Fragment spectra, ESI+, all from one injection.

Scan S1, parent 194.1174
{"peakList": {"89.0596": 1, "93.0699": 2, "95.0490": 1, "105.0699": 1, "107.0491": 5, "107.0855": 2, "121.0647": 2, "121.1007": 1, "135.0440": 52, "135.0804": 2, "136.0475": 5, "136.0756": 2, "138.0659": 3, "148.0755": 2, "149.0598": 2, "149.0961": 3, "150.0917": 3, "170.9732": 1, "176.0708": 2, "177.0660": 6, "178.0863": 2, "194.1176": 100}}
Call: No confident formula. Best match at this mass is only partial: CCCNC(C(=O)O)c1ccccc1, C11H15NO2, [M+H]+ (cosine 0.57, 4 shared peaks). RT 3.2 min.

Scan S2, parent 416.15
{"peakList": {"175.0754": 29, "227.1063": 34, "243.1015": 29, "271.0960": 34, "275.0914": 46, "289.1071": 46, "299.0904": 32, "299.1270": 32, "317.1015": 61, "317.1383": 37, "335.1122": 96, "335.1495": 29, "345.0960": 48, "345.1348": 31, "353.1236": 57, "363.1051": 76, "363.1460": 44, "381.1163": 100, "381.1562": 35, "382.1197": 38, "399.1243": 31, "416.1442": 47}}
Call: No confident formula. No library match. RT 3.1 min.

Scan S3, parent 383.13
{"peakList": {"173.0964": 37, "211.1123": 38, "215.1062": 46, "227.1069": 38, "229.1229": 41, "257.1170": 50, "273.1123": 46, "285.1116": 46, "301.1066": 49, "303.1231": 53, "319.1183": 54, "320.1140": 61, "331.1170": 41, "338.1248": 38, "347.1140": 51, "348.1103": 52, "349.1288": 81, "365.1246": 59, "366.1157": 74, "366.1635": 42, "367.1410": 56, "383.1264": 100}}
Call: Reads as calcium adduct ion (CaC16H27N2O4S+). RT 3.2 min.

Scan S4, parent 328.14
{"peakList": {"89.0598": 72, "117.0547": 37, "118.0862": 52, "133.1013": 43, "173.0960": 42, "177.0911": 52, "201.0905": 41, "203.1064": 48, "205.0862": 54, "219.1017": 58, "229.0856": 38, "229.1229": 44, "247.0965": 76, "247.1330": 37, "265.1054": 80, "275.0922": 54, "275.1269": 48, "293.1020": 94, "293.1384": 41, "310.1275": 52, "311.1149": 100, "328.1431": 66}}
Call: Low-mass fragments fit 133.1013 C10H13+, 118.0862 C5H12NO2+, 117.0547 C5H9O3+, 89.0598 C4H9O2+. Often a marker: 89.0598 (polyethylene glycol unit); isomers are possible. No confident formula. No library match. RT 3.3 min.

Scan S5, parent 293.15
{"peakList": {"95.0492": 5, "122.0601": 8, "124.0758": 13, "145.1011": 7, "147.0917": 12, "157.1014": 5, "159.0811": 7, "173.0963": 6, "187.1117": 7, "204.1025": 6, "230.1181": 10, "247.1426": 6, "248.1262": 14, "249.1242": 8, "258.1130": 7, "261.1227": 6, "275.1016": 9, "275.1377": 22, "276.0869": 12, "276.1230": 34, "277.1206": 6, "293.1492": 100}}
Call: Low-mass fragments fit 157.1014 C12H13+, 145.1011 C11H13+. No confident formula. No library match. RT 3.2 min.

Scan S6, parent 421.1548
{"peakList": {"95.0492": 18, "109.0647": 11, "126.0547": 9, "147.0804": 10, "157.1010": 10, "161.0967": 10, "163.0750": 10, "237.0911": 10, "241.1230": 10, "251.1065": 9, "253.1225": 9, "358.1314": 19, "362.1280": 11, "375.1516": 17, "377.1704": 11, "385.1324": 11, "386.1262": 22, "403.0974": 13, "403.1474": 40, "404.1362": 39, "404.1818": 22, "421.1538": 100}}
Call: Low-mass fragments fit 157.1010 C12H13+. No confident formula. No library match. RT 3.1 min.

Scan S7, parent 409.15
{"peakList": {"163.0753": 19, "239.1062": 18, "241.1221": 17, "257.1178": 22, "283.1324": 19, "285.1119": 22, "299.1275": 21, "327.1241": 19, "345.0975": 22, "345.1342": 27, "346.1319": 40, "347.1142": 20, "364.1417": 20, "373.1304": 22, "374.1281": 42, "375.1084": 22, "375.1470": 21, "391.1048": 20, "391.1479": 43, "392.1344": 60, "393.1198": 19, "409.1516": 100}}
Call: No confident formula. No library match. RT 3.3 min.

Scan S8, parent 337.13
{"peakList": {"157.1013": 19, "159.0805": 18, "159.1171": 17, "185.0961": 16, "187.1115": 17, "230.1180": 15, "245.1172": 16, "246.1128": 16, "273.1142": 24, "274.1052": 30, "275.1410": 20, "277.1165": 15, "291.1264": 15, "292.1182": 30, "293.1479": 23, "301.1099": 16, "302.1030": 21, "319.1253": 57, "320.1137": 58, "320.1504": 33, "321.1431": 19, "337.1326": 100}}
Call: Low-mass fragments fit 159.1171 C12H15+, 157.1013 C12H13+. No confident formula. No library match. RT 3.3 min.

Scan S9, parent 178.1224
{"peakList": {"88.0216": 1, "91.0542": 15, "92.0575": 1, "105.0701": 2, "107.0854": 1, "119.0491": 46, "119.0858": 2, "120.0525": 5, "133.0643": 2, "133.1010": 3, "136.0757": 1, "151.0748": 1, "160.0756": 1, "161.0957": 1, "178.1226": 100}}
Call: Low-mass fragments fit 133.1010 C10H13+, 91.0542 C7H7+. Often a marker: 91.0542 (benzyl or tropylium); isomers are possible. No confident formula. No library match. RT 3.2 min.

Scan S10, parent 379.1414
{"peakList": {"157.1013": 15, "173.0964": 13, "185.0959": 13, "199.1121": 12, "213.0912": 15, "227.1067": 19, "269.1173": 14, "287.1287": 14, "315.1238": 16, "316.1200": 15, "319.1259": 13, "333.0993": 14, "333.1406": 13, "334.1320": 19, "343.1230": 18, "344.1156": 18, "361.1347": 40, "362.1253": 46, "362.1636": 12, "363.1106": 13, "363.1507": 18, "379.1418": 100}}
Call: Low-mass fragments fit 157.1013 C12H13+. No confident formula. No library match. RT 3.2 min.

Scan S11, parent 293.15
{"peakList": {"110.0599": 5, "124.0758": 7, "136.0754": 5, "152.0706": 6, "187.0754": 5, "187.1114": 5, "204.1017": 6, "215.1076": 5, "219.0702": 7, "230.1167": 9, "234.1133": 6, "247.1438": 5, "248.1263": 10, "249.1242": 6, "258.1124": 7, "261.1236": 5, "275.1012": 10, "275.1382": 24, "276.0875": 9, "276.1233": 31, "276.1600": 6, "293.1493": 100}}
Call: No confident formula. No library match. RT 3.1 min.

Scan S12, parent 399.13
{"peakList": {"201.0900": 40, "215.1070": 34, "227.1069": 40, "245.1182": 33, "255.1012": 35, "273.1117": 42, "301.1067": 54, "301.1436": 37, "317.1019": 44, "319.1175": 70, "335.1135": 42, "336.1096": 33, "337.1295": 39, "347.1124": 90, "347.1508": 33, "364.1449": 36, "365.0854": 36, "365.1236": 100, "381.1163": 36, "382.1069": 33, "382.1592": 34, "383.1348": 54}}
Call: Likely metal adduct ion. RT 3.1 min.

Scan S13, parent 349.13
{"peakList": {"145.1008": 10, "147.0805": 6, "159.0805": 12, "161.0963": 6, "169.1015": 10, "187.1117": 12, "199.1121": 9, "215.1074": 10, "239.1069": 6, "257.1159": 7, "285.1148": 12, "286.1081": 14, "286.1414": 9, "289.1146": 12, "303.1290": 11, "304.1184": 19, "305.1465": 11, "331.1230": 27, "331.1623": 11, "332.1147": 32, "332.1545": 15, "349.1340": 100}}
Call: Low-mass fragments fit 169.1015 C13H13+, 145.1008 C11H13+. No confident formula. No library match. RT 3.2 min.

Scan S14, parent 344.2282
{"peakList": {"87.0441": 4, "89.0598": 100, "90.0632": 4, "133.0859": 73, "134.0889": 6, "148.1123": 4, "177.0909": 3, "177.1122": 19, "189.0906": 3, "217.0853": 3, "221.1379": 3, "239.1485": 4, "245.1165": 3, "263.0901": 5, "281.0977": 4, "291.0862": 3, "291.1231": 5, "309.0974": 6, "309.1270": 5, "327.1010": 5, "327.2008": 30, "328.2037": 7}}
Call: Low-mass fragments fit 89.0598 C4H9O2+. Often a marker: 89.0598 (polyethylene glycol unit); isomers are possible. No confident formula. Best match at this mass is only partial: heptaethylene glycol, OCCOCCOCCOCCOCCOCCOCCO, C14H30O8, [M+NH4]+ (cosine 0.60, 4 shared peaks). RT 3.2 min.

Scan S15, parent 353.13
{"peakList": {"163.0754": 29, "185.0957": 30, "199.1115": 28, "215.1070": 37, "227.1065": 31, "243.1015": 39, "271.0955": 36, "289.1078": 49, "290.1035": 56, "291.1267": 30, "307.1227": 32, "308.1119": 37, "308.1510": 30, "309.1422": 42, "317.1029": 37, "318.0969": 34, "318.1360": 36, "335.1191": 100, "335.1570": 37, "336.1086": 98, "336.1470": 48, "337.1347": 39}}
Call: No confident formula. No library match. RT 3.1 min.

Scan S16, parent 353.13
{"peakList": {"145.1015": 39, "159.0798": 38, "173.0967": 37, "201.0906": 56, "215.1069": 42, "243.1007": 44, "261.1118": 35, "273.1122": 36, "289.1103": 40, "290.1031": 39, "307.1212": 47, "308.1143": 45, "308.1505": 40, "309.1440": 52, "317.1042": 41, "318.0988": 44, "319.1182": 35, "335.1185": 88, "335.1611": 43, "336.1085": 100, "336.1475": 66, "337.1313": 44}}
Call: Low-mass fragments fit 145.1015 C11H13+. No confident formula. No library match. RT 3.2 min.

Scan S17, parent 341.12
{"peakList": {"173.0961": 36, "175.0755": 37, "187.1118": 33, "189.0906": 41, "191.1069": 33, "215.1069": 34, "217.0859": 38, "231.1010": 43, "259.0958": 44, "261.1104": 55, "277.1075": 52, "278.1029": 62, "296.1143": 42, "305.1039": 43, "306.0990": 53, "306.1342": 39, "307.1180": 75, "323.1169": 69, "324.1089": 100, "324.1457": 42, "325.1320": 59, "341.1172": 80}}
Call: Reads as calcium adduct ion (CaC14H25N2O3S+). RT 3.2 min.

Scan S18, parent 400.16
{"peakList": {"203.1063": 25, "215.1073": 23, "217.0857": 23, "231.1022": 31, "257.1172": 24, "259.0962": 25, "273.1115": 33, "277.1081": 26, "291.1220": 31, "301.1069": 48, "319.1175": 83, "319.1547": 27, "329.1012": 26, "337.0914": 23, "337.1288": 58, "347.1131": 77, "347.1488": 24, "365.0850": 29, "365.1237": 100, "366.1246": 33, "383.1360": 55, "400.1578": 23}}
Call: No confident formula. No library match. RT 3.2 min.

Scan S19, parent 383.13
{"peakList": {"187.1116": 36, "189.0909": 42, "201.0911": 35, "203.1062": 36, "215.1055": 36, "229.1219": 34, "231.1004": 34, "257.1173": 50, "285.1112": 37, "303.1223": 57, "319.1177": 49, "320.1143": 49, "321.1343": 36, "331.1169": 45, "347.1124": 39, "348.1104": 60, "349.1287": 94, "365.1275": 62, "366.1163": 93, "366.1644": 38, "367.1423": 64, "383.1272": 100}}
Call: Reads as calcium adduct ion (CaC16H27N2O4S+). RT 3.1 min.

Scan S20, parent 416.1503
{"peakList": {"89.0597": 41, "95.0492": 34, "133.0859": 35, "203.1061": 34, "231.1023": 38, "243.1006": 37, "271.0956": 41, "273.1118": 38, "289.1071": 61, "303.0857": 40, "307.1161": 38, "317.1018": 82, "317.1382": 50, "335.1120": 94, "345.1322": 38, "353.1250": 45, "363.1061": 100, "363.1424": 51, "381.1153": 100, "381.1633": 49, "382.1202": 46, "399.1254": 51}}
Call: Low-mass fragments fit 89.0597 C4H9O2+. Often a marker: 89.0597 (polyethylene glycol unit); isomers are possible. No confident formula. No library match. RT 3.2 min.

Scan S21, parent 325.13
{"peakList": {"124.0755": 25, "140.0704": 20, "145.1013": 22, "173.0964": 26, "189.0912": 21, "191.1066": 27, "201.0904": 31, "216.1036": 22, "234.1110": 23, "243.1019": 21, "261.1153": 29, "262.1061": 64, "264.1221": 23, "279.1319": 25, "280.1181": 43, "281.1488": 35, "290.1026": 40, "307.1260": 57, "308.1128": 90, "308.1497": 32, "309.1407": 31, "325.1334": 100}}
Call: Reads as calcium adduct ion (CaC13H26O5Na+). RT 3.2 min.

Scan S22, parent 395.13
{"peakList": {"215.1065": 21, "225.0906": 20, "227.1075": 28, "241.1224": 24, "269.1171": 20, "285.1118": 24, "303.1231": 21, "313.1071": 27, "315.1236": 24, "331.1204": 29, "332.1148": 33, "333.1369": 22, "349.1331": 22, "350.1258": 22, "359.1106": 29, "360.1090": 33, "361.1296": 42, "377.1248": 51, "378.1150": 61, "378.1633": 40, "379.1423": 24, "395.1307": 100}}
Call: Likely metal adduct ion. RT 3.2 min.

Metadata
Source given for the study: environmental samples
MS platform: Q Exactive
Preparation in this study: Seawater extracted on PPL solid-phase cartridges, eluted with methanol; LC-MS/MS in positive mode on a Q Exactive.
Material: seawater dissolved organic matter
Method: positive mode
Extract: PPL solid-phase extraction
Project: Marine DOM Hawaii K-Bay Survey
Keywords: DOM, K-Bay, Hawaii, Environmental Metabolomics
